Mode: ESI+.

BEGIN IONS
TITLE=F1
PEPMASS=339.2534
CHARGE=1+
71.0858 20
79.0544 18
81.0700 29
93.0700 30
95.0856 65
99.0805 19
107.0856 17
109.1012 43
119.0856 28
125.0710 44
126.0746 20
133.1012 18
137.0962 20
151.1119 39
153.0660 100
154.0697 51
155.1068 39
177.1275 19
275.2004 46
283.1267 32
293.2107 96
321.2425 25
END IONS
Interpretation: C20H35O4+; most likely C20H34O4 as [M+H]+. No structure assigned. Confidence 0.87. Retention 12.2 min.
Annotated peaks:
321.2425 C20H33O3+ (loss of H2O)
293.2107 C18H29O3+ (loss of C2H6O)
275.2004 C18H27O2+ (loss of C2H8O2)
177.1275 C12H17O+
155.1068 C9H15O2+
151.1119 C10H15O+
137.0962 C9H13O+
133.1012 C10H13+
119.0856 C9H11+
109.1012 C8H13+
107.0856 C8H11+
99.0805 C6H11O+
95.0856 C7H11+
93.0700 C7H9+
81.0700 C6H9+
79.0544 C6H7+
71.0858 C5H11+

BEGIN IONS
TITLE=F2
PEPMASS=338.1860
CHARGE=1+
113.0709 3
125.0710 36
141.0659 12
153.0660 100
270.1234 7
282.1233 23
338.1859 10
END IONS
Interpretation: C20H24N3O2+; most likely C20H23N3O2 as [M+H]+. No structure assigned. Confidence 0.79. Retention 12.3 min.
Ranked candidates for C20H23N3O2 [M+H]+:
Astepyrazinol A, COc1nc(C)c(=O)[nH]c1Cc1c[nH]c2c(CC=C(C)C)cccc12, p=50%
something else, p=50%
Annotated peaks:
338.1859 C20H24N3O2+ precursor
282.1233 C16H16N3O2+ (loss of C4H8)
270.1234 C15H16N3O2+ (loss of C5H8)
153.0660 C7H9N2O2+
141.0659 C6H9N2O2+
125.0710 C6H9N2O+

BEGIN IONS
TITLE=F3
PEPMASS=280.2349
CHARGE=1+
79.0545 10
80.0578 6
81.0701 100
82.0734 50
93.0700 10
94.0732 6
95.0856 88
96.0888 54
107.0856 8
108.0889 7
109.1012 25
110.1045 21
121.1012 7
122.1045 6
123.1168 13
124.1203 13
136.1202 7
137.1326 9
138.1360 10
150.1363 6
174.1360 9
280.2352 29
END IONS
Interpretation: Probably FA 18:3, C18H30O2, as [M+H]+. The selected precursor is its M+1 isotope peak. Confidence 0.70. Retention 12.3 min.

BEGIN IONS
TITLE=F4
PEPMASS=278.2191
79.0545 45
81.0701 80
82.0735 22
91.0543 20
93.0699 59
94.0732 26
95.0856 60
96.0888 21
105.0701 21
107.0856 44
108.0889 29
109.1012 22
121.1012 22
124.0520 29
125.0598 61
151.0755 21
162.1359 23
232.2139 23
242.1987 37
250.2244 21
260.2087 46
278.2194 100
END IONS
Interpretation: Composition C18H29O2+; not identified further. The selected precursor is its M+1 isotope peak. Confidence 0.92. Retention 12.3 min.

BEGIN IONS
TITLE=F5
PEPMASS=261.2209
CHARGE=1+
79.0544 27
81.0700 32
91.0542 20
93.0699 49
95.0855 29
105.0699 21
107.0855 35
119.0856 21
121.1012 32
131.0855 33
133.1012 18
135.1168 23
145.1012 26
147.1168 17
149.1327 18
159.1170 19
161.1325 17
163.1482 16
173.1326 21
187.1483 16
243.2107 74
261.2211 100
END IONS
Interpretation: Tentatively the lipid FA 18:3 (C18H30O2, [M+H-H2O]+). Confidence 0.54. Retention 12.3 min.
Annotated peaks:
261.2211 C18H29O+ precursor
243.2107 C18H27+ (loss of H2O)
187.1483 C14H19+ (loss of C4H10O)
173.1326 C13H17+ (loss of C5H12O)
163.1482 C12H19+ (loss of C6H10O)
161.1325 C12H17+
159.1170 C12H15+
149.1327 C11H17+
147.1168 C11H15+
145.1012 C11H13+
135.1168 C10H15+
133.1012 C10H13+
131.0855 C10H11+
121.1012 C9H13+
119.0856 C9H11+
107.0855 C8H11+
105.0699 C8H9+
95.0855 C7H11+
93.0699 C7H9+
91.0542 C7H7+
81.0700 C6H9+
79.0544 C6H7+

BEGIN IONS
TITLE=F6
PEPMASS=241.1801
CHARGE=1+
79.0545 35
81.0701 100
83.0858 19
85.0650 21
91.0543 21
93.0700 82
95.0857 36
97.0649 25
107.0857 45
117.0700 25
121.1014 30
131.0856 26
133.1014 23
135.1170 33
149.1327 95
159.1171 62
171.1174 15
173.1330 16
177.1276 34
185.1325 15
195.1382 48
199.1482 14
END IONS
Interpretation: Tentatively the lipid FA 12:2;O ethyl ester (C14H24O3, [M+H]+). Confidence 0.58. Retention 12.4 min.
Annotated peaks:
195.1382 C12H19O2+ (loss of C2H6O)
177.1276 C12H17O+ (loss of C2H8O2)
173.1330 C13H17+ (loss of CH8O3)
171.1174 C13H15+ (loss of CH10O3)
159.1171 C12H15+ (loss of C2H10O3)
149.1327 C11H17+ (loss of C3H8O3)
135.1170 C10H15+
131.0856 C10H11+
121.1014 C9H13+
117.0700 C9H9+
107.0857 C8H11+
97.0649 C6H9O+
95.0857 C7H11+
93.0700 C7H9+
91.0543 C7H7+
85.0650 C5H9O+
83.0858 C6H11+
81.0701 C6H9+
79.0545 C6H7+

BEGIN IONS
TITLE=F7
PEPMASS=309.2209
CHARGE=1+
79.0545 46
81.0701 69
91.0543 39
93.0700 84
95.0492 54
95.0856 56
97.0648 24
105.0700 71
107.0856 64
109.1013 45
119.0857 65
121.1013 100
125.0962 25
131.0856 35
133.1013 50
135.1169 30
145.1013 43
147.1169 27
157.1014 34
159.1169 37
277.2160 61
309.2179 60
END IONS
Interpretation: Ranked ion formulas (unconfirmed): C22H29O+ 0.79. If C22H29O+: assigned ions: 159.1169 C12H15+, 157.1014 C12H13+, 147.1169 C11H15+, 145.1013 C11H13+, 135.1169 C10H15+, 133.1013 C10H13+, 131.0856 C10H11+, 125.0962 C8H13O+, 121.1013 C9H13+, 119.0857 C9H11+, 109.1013 C8H13+, 107.0856 C8H11+, 105.0700 C8H9+, 97.0648 C6H9O+, 95.0856 C7H11+, 95.0492 C6H7O+, 93.0700 C7H9+, 91.0543 C7H7+, 81.0701 C6H9+, 79.0545 C6H7+. Retention 12.5 min.

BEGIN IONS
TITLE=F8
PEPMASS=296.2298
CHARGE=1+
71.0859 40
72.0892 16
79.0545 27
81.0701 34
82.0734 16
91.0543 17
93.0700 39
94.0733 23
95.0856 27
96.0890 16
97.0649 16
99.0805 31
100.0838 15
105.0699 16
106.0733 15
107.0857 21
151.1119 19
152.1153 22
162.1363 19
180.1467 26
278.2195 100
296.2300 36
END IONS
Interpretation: Composition C18H31O3+; not identified further. The selected precursor is its M+1 isotope peak. Confidence 0.98. Retention 12.5 min.

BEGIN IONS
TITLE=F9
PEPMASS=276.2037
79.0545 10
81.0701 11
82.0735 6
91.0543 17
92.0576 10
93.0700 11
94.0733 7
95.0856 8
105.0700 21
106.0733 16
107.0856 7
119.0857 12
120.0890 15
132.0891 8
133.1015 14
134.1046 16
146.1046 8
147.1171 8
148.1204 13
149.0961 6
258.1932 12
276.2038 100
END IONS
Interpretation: Tentative composition C18H27O2+. The selected precursor is its M+1 isotope peak. Retention 12.5 min.

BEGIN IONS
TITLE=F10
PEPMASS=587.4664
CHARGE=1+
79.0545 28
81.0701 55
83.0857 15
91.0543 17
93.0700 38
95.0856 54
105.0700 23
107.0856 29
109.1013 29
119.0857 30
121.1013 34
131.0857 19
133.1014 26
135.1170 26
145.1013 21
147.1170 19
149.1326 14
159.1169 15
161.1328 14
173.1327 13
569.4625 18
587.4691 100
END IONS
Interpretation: C37H63O5+; most likely C37H62O5 as [M+H]+. No structure assigned. Confidence 0.88. Retention 12.6 min.
Annotated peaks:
587.4691 C37H63O5+ precursor
173.1327 C13H17+
161.1328 C12H17+
159.1169 C12H15+
149.1326 C11H17+
147.1170 C11H15+
145.1013 C11H13+
135.1170 C10H15+
133.1014 C10H13+
131.0857 C10H11+
121.1013 C9H13+
119.0857 C9H11+
109.1013 C8H13+
107.0856 C8H11+
105.0700 C8H9+
95.0856 C7H11+
93.0700 C7H9+
91.0543 C7H7+
83.0857 C6H11+
81.0701 C6H9+
79.0545 C6H7+

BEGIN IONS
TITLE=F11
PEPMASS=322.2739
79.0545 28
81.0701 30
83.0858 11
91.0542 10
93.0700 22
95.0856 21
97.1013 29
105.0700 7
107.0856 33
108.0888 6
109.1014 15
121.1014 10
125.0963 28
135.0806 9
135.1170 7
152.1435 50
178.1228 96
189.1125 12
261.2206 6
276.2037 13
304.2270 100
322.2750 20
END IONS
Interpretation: Composition C20H36NO2+; not identified further. Confidence 0.99. Retention 12.7 min.
Annotated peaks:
322.2750 C20H36NO2+ precursor
261.2206 C18H29O+ (loss of C2H7NO)
178.1228 C11H16NO+
152.1435 C10H18N+
135.1170 C10H15+
135.0806 C9H11O+
125.0963 C8H13O+
121.1014 C9H13+
109.1014 C8H13+
107.0856 C8H11+
105.0700 C8H9+
97.1013 C7H13+
95.0856 C7H11+
93.0700 C7H9+
91.0542 C7H7+
83.0858 C6H11+
81.0701 C6H9+
79.0545 C6H7+

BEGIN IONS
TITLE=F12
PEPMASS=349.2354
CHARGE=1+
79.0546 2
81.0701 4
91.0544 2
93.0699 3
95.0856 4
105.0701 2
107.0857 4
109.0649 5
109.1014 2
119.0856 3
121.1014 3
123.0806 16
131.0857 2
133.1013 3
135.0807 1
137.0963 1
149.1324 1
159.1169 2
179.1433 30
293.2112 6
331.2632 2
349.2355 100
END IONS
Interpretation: Tentative composition C19H34NaO4+. Confidence 0.52. Retention 12.7 min.
Annotated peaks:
349.2355 C19H34NaO4+ precursor
293.2112 C18H29O3+ (loss of CH5NaO)
179.1433 C12H19O+
159.1169 C12H15+
149.1324 C11H17+
137.0963 C9H13O+
135.0807 C9H11O+
133.1013 C10H13+
131.0857 C10H11+
123.0806 C8H11O+
121.1014 C9H13+
119.0856 C9H11+
109.1014 C8H13+
109.0649 C7H9O+
107.0857 C8H11+
105.0701 C8H9+
95.0856 C7H11+
93.0699 C7H9+
91.0544 C7H7+
81.0701 C6H9+
79.0546 C6H7+

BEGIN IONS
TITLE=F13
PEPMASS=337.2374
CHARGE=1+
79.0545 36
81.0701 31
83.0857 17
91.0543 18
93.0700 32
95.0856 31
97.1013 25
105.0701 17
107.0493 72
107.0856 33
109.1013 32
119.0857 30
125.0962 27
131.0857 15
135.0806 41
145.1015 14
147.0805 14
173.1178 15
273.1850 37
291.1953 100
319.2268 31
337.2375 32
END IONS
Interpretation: Tentatively the lipid FA 18:4;O2 ethyl ester (C20H32O4, [M+H]+). Confidence 0.65. Retention 12.7 min.
Annotated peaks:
337.2375 C20H33O4+ precursor
319.2268 C20H31O3+ (loss of H2O)
291.1953 C18H27O3+ (loss of C2H6O)
273.1850 C18H25O2+ (loss of C2H8O2)
173.1178 C9H17O3+
147.0805 C10H11O+
145.1015 C11H13+
135.0806 C9H11O+
131.0857 C10H11+
125.0962 C8H13O+
119.0857 C9H11+
109.1013 C8H13+
107.0856 C8H11+
107.0493 C7H7O+
105.0701 C8H9+
97.1013 C7H13+
95.0856 C7H11+
93.0700 C7H9+
91.0543 C7H7+
83.0857 C6H11+
81.0701 C6H9+
79.0545 C6H7+

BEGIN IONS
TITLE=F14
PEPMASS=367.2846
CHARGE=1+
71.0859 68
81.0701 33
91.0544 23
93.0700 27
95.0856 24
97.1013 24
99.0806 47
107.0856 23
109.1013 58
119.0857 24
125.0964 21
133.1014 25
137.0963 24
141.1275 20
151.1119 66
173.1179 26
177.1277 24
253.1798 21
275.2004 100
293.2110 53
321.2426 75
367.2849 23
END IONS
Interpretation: Tentative composition C22H39O4+. Confidence 0.50. Retention 12.8 min.
Annotated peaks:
367.2849 C22H39O4+ precursor
321.2426 C20H33O3+ (loss of C2H6O)
293.2110 C18H29O3+ (loss of C4H10O)
253.1798 C15H25O3+
177.1277 C12H17O+
173.1179 C9H17O3+
151.1119 C10H15O+
141.1275 C9H17O+
137.0963 C9H13O+
133.1014 C10H13+
125.0964 C8H13O+
119.0857 C9H11+
109.1013 C8H13+
107.0856 C8H11+
99.0806 C6H11O+
97.1013 C7H13+
95.0856 C7H11+
93.0700 C7H9+
91.0544 C7H7+
81.0701 C6H9+
71.0859 C5H11+

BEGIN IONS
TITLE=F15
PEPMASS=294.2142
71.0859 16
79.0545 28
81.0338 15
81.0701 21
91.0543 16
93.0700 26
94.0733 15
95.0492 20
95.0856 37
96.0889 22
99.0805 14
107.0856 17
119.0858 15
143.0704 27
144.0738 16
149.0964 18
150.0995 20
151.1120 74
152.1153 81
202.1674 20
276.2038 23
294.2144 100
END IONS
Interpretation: Composition C18H29O3+; not identified further. The selected precursor is its M+1 isotope peak. Confidence 0.98. Retention 12.8 min.

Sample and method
Organism or sample type: Solanum lycopersicum
Instrument: Q Exactive
Material: Seedling
Time: 1 days post planting
Extract: methanol-water (1:1)
Method: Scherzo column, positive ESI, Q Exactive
Study: Tomato Endophyte Positive Mode
